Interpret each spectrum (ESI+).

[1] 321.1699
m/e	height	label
109.1012	27	C8H13+
126.0220	59
243.1381	36	C16H19O2+ (C2H6O3 lost)
257.1540	40	C17H21O2+ (CH2O2 + H2O lost)
261.1485	39	C16H21O3+ (C2H4O2 lost)
275.1645	34	C17H23O3+ (CH2O2 lost)
285.1486	31	C18H21O3+ (2 H2O lost)
303.1591	77	C18H23O4+ (H2O lost)
304.1621	29
321.1698	100	precursor
What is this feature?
Ion C18H25O5+, likely [M+H]+ of C18H24O5; structure open. (p = 0.87). Retention 7.6 min.

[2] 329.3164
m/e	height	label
127.1119	33	C8H15O+
140.1435	40	C9H18N+
158.1540	34	C9H20NO+
172.1699	11	C10H22NO+
245.1173	8
269.1151	8
283.1689	13
294.1780	7
311.1637	14
329.3164	100	precursor
What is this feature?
Ion formula probably C19H41N2O2+. (p = 0.52). Retention 7.7 min.

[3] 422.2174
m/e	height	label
171.1167	26	C13H15+
341.1743	36	C21H25O4+ (CH7NO3 lost)
345.1700	89	C20H25O5+ (C2H7NO2 lost)
359.1851	45	C21H27O5+ (CH5NO2 lost)
369.1659	27
369.2099	28
387.1772	75
387.2184	34
390.2204	94
405.1890	100
What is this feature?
Ion C22H32NO7+, likely [M+NH4]+ of C22H28O7; structure open. (p = 0.89). Retention 7.7 min.

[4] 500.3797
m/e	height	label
81.0702	16	C6H9+
99.0443	8	C5H7O2+
109.0649	8	C7H9O+
115.0756	18	C6H11O2+
117.0911	100	C6H13O2+
121.1011	9	C9H13+
123.0805	9	C8H11O+
175.1331	49	C9H19O3+
233.1747	23	C12H25O4+
483.3537	9	C24H51O9+ (NH3 lost)
Best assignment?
Likely PPG (8), CC(O)COC(C)COC(C)COC(C)COC(C)COC(C)COC(C)COC(C)CO or a close isomer (C24H50O9, [M+NH4]+). Likely class: Organooxygen compounds. (p = 0.79). Retention 7.7 min.
Structure candidates for C24H50O9 [M+NH4]+, most likely first: PPG (8), CC(O)COC(C)COC(C)COC(C)COC(C)COC(C)COC(C)COC(C)CO 0.21 | other 0.79

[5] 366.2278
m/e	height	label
257.1536	20	C17H21O2+
285.1485	26	C18H21O3+ (C2H11NO2 lost)
285.1847	32	C19H25O2+ (CH7NO3 lost)
303.1592	51	C18H23O4+ (C2H9NO lost)
313.1436	29
313.1801	35	C20H25O3+ (2 H2O + NH3 lost)
331.1539	100
331.1908	64	C20H27O4+ (H2O + NH3 lost)
349.1642	73
349.2019	69	C20H29O5+ (NH3 lost)
Identity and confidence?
Ion C20H32NO5+, likely [M+NH4]+ of C20H28O5; structure open. (p = 0.96). Retention 7.8 min.

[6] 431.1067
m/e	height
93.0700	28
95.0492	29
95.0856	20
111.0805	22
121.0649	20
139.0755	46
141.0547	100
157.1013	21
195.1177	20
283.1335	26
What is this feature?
Low-mass fragments fit 157.1013 C12H13+, 141.0547 C7H9O3+, 139.0755 C8H11O2+, 121.0649 C8H9O+, 111.0805 C7H11O+, 95.0856 C7H11+, 95.0492 C6H7O+, 93.0700 C7H9+. Formula: undetermined. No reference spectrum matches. Retention 7.9 min.

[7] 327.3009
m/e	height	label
128.1434	15	C8H18N+
156.1387	11	C9H18NO+
167.0706	13
168.0736	18
184.1708	6
213.1963	100	C12H25N2O+
235.1326	7
236.1367	15
278.1472	15
327.3009	32	precursor
What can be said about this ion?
Ion formula probably C19H39N2O2+. (p = 0.53). Retention 8.0 min.

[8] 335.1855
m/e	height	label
107.0857	27	C8H11+
171.1174	23	C13H15+
215.1435	24	C15H19O+
271.1696	38	C18H23O2+ (CH2O2 + H2O lost)
289.1797	25	C18H25O3+ (CH2O2 lost)
290.0177	100
299.1642	33	C19H23O3+ (2 H2O lost)
303.1591	56	C18H23O4+ (CH4O lost)
317.1747	62	C19H25O4+ (H2O lost)
335.1851	92	precursor
Which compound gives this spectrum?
The ion is C19H27O5+. (p = 0.96). Retention 8.0 min.

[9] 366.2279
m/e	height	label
107.0856	41	C8H11+
108.0889	52
125.0962	75	C8H13O+
126.0995	100
285.1849	35	C19H25O2+ (CH7NO3 lost)
303.1957	32	C19H27O3+ (CH5NO2 lost)
331.1536	38
331.1908	74	C20H27O4+ (H2O + NH3 lost)
349.1639	47
349.2015	56	C20H29O5+ (NH3 lost)
What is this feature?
Ion C20H32NO5+, likely [M+NH4]+ of C20H28O5; structure open. (p = 0.97). Retention 8.3 min.

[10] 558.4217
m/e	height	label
99.0803	5	C6H11O+
107.0856	5	C8H11+
109.0648	8	C7H9O+
109.1012	7	C8H13+
115.0753	16	C6H11O2+
117.0912	100	C6H13O2+
149.0958	8	C10H13O+
155.1068	5	C9H15O2+
175.1332	45	C9H19O3+
233.1747	19	C12H25O4+
Annotation?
Likely PPG (9), CC(O)COC(C)COC(C)COC(C)COC(C)COC(C)COC(C)COC(C)COC(C)CO (C27H56O10, [M+NH4]+). (p = 0.80). Retention 8.4 min.
Structure candidates for C27H56O10 [M+NH4]+, most likely first: PPG (9), CC(O)COC(C)COC(C)COC(C)COC(C)COC(C)COC(C)COC(C)COC(C)CO 0.80 | other 0.20

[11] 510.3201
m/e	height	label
86.0966	19	C5H12N+
104.1071	96	C5H14NO+
125.0000	7	C2H6O4P+
184.0735	100	C5H15NO4P+
492.3093	7	C24H47NO7P+ (H2O lost)
510.3195	29	precursor
What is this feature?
Tentatively the lipid LPC 16:1;O (C24H48NO8P, [M+H]+). (p = 0.95). Retention 8.5 min.

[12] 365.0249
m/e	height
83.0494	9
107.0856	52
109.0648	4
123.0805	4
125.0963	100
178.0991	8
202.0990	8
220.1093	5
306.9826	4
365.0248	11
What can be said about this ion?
Low-mass fragments fit 125.0963 C8H13O+, 107.0856 C8H11+, 83.0494 C5H7O+. Candidate ion formulas, none certain: C10H15NaO11P+ 0.35. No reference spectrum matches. Retention 8.5 min.

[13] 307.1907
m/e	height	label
107.0855	27	C8H11+
159.1172	18	C12H15+
233.1539	24	C15H21O2+ (C3H6O2 lost)
247.1325	16	C15H19O3+ (C3H8O lost)
261.1864	17
261.2315	20
271.1695	19	C18H23O2+ (2 H2O lost)
289.1801	54	C18H25O3+ (H2O lost)
289.2277	100
307.1897	39	precursor
Which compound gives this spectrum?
The ion is C18H27O4+. (p = 1.00). Retention 8.5 min.

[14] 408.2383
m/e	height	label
109.1014	45	C8H13+
313.1800	30	C20H25O3+ (C2H9NO3 lost)
327.1958	37	C21H27O3+ (CH7NO3 lost)
345.1706	42	C20H25O5+ (C2H9NO lost)
345.2055	45	C21H29O4+ (CH5NO2 lost)
355.1922	47
373.1642	34
373.2036	100
391.1663	35
391.2171	66
Identity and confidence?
Ion C22H34NO6+, likely [M+NH4]+ of C22H30O6; structure open. (p = 0.94). Retention 8.6 min.

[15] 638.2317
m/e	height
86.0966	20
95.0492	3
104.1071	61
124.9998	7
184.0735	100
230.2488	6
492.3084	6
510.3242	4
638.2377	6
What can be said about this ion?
Low-mass fragments fit 104.1071 C5H14NO+, 86.0966 C5H12N+. Commonly read as 104.1071 (choline), though other structures fit. Candidate ion formulas, none certain: C30H37N3NaO11+ 0.09. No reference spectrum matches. Retention 8.8 min.

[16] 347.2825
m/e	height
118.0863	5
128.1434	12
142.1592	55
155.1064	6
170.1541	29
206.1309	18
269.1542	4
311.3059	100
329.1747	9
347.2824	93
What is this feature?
Neutral losses: HCl to 311.3059. Low-mass fragments fit 170.1541 C10H20NO+, 142.1592 C9H20N+, 128.1434 C8H18N+, 118.0863 C5H12NO2+. Candidate ion formulas, none certain: C19H40ClN2O+ 0.11. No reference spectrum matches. Retention 8.8 min.

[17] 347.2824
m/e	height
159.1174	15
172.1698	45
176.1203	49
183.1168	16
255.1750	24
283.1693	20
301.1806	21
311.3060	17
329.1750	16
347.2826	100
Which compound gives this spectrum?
Neutral losses: HCl to 311.3060. Low-mass fragments fit 172.1698 C10H22NO+. Formula: undetermined. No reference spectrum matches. Retention 8.9 min.

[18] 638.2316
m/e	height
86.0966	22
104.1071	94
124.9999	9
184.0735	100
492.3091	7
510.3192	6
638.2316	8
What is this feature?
Low-mass fragments fit 104.1071 C5H14NO+, 86.0966 C5H12N+. Commonly read as 104.1071 (choline), though other structures fit. Formula: undetermined. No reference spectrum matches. Retention 9.0 min.

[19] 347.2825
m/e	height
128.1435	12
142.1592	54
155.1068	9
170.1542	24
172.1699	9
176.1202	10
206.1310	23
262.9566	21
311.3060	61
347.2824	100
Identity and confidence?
Neutral losses: HCl to 311.3060. Low-mass fragments fit 172.1699 C10H22NO+, 170.1542 C10H20NO+, 142.1592 C9H20N+, 128.1435 C8H18N+. Formula: undetermined. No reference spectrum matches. Retention 9.0 min.

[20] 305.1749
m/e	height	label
107.0856	78	C8H11+
159.1172	16	C12H15+
161.0966	16	C11H13O+
199.1694	20
231.1385	19	C15H19O2+ (C3H6O2 lost)
245.1540	16	C16H21O2+ (C2H4O2 lost)
259.1703	20	C17H23O2+ (CH2O2 lost)
287.1648	25	C18H23O3+ (H2O lost)
287.2008	100
305.1748	48	precursor
Identity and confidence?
The ion is C18H25O4+. (p = 1.00). Retention 9.0 min.

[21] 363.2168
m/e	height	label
95.0855	22	C7H11+
97.0649	23	C6H9O+
107.0856	12	C8H11+
113.0963	36	C7H13O+
114.0993	19
135.0804	13	C9H11O+
149.0234	18	C8H5O3+
155.1068	100	C9H15O2+
156.1103	93
363.2180	47	precursor
Identity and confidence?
Ion C21H31O5+, likely [M+H]+ of C21H30O5; structure open. (p = 0.74). Retention 9.1 min.

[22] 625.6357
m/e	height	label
104.1070	6	C5H14NO+
142.1592	17	C9H20N+
172.1698	23	C10H22NO+
313.3216	100	C19H41N2O+
What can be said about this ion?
Ion formula probably C38H81N4O2+. (p = 0.69). Retention 9.1 min.

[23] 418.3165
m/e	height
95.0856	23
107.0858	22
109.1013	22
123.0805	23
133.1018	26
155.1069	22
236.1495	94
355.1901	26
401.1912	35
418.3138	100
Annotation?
Low-mass fragments fit 155.1069 C9H15O2+, 133.1018 C10H13+, 123.0805 C8H11O+, 109.1013 C8H13+, 107.0858 C8H11+, 95.0856 C7H11+. Formula: undetermined. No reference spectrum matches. Retention 9.2 min.

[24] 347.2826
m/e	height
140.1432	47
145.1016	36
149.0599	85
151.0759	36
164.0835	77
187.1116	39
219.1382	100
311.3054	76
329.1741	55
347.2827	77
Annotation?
Neutral losses: HCl to 311.3054. Low-mass fragments fit 145.1016 C11H13+, 140.1432 C9H18N+. Formula: undetermined. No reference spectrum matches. Retention 9.3 min.

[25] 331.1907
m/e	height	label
98.9843	69
107.0856	18	C8H11+
151.0755	22	C9H11O2+
229.1226	18	C15H17O2+
257.1168	12	C16H17O3+ (C4H10O lost)
270.2702	28
271.1687	12	C18H23O2+ (C2H4O2 lost)
285.1843	19	C19H25O2+ (CH2O2 lost)
313.1797	29	C20H25O3+ (H2O lost)
331.1898	100	precursor
Which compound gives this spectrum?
The ion is C20H27O4+. (p = 1.00). Retention 9.3 min.

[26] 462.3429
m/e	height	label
81.0702	8	C6H9+
95.0861	11	C7H11+
104.1071	100	C5H14NO+
107.0860	10	C8H11+
109.0649	9	C7H9O+
132.1020	21	C6H14NO2+
145.1014	8	C11H13+
155.1070	10	C9H15O2+
427.2509	7
462.3431	95	precursor
Which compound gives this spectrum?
Tentatively LDGCC 14:0, CCCCCCCCCCCCCC(=O)OCC(O)COC(OCC[N+](C)(C)C)C(=O)[O-] or a related isomer (C24H47NO7, [M+H]+). A better scan would help confirm this. (p = 0.61). Retention 9.4 min.
Structure candidates for C24H47NO7 [M+H]+, most likely first: LDGCC 14:0, CCCCCCCCCCCCCC(=O)OCC(O)COC(OCC[N+](C)(C)C)C(=O)[O-] 0.32 | other 0.68

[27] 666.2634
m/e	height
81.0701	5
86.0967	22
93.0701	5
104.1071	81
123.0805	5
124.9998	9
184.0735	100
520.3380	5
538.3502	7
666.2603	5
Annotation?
Low-mass fragments fit 123.0805 C8H11O+, 104.1071 C5H14NO+, 93.0701 C7H9+, 86.0967 C5H12N+, 81.0701 C6H9+. Commonly read as 104.1071 (choline), though other structures fit. Formula: undetermined. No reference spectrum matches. Retention 9.6 min.

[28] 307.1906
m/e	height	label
107.0854	19	C8H11+
109.1014	17	C8H13+
125.0962	18	C8H13O+
147.0807	18	C10H11O+
149.0598	22	C9H9O2+
163.0755	71	C10H11O2+
247.1329	16	C15H19O3+ (C3H8O lost)
261.1856	15	C17H25O2+ (CH2O2 lost)
289.1804	100	C18H25O3+ (H2O lost)
307.1904	29	precursor
Best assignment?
Tentatively the lipid FA 18:5;O2 (C18H26O4, [M+H]+). (p = 0.55). Retention 9.9 min.

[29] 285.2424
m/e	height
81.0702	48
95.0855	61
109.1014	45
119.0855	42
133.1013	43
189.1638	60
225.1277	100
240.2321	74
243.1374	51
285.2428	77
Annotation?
The ion is C17H33O3+. A better scan would help confirm this. Retention 9.9 min.

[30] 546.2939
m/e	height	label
81.0701	8	C6H9+
85.1013	6	C6H13+
95.0856	17	C7H11+
109.1012	9	C8H13+
123.1168	5	C9H15+
211.2057	20	C14H27O+
229.2164	6	C14H29O2+
285.2426	100	C17H33O3+
303.2531	10	C17H35O4+
511.2577	5	C23H43O10S+ (H2O + NH3 lost)
Annotation?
Tentatively the lipid SQMG 14:0 (C23H44O11S, [M+NH4]+). (p = 0.66). Retention 10.0 min.

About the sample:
Source given for the study: Ocean Environmental Samples
Acquired on: Q Exactive
Study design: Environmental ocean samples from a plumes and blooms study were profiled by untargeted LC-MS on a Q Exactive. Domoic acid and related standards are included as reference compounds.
Method: Q Exactive LC-MS
Dataset: 220420 PlumesBlooms EnvMetabOrbi
Tags: Ocean
Accession: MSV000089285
